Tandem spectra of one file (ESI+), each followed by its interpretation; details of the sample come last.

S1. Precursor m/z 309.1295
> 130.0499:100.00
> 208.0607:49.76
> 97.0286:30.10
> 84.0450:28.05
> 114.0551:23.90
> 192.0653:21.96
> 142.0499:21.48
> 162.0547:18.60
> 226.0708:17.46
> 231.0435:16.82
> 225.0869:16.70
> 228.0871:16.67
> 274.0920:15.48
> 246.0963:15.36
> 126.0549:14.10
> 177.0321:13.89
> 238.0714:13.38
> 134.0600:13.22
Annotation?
Precursor loses H2O + NH3 to 274.0920. [M+H]+ of C11H20N2O8; best candidate, uncertain: NC(=O)CCC(NCC(=O)C(O)C(O)C(O)CO)C(=O)O. RT 17 s.
Possible structures for C11H20N2O8 [M+H]+ (probability): NC(=O)CCC(NCC(=O)C(O)C(O)C(O)CO)C(=O)O (0.56); not listed (0.44)

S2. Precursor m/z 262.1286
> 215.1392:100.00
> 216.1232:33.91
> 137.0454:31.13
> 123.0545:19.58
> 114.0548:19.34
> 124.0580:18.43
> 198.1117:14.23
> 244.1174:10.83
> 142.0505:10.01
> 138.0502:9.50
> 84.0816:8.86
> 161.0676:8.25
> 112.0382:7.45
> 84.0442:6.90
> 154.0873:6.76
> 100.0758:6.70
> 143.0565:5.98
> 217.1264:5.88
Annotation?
Precursor loses H2O to 244.1174, CH2O2 to 216.1232, CH2O2 + H2O to 198.1117. Tentative composition C11H20NO6+. RT 20 s.

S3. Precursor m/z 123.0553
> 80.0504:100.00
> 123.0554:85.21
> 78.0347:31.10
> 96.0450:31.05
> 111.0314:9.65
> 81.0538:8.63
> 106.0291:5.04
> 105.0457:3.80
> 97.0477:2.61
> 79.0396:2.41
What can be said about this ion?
Precursor loses HCN to 96.0450, HNCO to 80.0504, CH3NO to 78.0347. Likely Nicotinamide, NC(=O)c1cccnc1 (C6H6N2O, [M+H]+). Class: Pyridines and derivatives. This scan alone may not settle the call. RT 20 s.
Possible structures for C6H6N2O [M+H]+ (probability): Nicotinamide, NC(=O)c1cccnc1 (0.85); not listed (0.15)

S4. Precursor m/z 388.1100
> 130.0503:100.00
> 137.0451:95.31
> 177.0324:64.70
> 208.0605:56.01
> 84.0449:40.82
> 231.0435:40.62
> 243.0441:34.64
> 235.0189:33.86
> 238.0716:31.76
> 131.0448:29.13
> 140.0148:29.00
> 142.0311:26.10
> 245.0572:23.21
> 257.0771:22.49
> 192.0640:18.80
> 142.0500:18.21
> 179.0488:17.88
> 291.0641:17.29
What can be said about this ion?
Low-mass fragments fit 142.0500 C6H8NO3+, 130.0503 C5H8NO3+, 84.0449 C4H6NO+. RT 21 s.

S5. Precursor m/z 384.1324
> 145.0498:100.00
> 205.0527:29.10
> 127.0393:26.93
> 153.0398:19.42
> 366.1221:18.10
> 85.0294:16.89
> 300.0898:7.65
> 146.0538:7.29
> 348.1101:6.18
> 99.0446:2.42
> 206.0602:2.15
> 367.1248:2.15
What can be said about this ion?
Precursor loses H2O to 366.1221. Low-mass fragments fit 145.0498 C6H9O4+, 127.0393 C6H7O3+. Tentative formulas, best first: C14H26NO9S+ (score 0.39, explains 79%). RT 26 s.

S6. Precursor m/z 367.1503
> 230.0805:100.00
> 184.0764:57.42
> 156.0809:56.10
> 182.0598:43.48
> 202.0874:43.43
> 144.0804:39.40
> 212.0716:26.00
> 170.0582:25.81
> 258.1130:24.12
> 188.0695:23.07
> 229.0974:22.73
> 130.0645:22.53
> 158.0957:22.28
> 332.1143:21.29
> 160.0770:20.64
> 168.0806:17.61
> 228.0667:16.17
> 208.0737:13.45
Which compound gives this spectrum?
The ion at 184.0764 would be the monomer if this is a proton-bound dimer. Low-mass fragments fit 156.0809 C11H10N+, 144.0804 C10H10N+. RT 29 s.

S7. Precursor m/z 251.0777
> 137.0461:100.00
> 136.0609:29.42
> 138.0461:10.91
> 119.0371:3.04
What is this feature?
C10H11N4O4+; most likely C10H10N4O4 as [M+H]+. No structure assigned. This scan alone may not settle the call. RT 37 s.
Possible structures for C10H10N4O4 [M+H]+ (probability): O=c1[nH]cnc2c1ncn2C1OC(CO)=CC1O (0.08); O=c1[nH]cnc2c1ncn2C1C=C(O)C(CO)O1 (in silico) (0.04); not listed (0.88)

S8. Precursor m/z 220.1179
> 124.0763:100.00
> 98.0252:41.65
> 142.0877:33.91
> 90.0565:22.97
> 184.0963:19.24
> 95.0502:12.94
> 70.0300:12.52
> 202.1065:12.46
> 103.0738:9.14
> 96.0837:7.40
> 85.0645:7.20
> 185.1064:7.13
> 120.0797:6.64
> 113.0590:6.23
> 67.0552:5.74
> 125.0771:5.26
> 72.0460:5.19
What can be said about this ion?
Precursor loses H2O to 202.1065, 2 H2O to 184.0963. [M+H]+ of C9H17NO5; best candidate, uncertain: pantothenic acid, CC(C)(CO)C(O)C(=O)NCCC(=O)O. This scan alone may not settle the call. RT 40 s.
Possible structures for C9H17NO5 [M+H]+ (probability): pantothenic acid, CC(C)(CO)C(O)C(=O)NCCC(=O)O (0.61); 3-[(3,5-dihydroxy-3-methylpentanoyl)amino]propanoic acid, CC(O)(CCO)CC(=O)NCCC(=O)O (0.08); 3-[(2,4-dihydroxy-4-methylpentanoyl)amino]propanoic acid, CC(C)(O)CC(O)C(=O)NCCC(=O)O (0.04); 3-[(2,5-dihydroxy-4-methylpentanoyl)amino]propanoic acid, CC(CO)CC(O)C(=O)NCCC(=O)O (0.04); not listed (0.23)

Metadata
Organism: Mus musculus
Instrument: impact
Study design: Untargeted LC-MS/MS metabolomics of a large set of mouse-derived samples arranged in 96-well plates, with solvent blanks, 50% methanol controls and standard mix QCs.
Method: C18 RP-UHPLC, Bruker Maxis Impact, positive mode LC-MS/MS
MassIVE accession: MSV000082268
